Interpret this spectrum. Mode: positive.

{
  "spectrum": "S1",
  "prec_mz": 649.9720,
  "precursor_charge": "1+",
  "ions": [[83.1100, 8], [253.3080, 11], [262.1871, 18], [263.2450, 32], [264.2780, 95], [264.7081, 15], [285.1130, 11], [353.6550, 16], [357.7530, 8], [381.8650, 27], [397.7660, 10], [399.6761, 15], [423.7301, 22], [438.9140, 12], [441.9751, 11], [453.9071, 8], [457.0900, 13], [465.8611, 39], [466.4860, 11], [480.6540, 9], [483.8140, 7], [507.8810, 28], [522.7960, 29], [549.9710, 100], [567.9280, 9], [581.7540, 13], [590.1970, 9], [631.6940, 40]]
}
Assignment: Likely inorganic or metal-containing ion. Confidence 0.65. tR 34.1 min.

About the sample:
Source: Homo sapiens
Acquired on: Orbitrap Eclipse
Preparation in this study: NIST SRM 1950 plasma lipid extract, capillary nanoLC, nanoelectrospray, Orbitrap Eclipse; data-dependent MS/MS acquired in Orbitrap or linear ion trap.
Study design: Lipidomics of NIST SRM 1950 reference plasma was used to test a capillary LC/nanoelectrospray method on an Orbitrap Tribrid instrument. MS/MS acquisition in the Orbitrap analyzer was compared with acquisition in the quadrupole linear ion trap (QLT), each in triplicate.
Sample: method: MS/MS in quadrupole linear ion trap; material: plasma (NIST SRM 1950 reference material)
Project: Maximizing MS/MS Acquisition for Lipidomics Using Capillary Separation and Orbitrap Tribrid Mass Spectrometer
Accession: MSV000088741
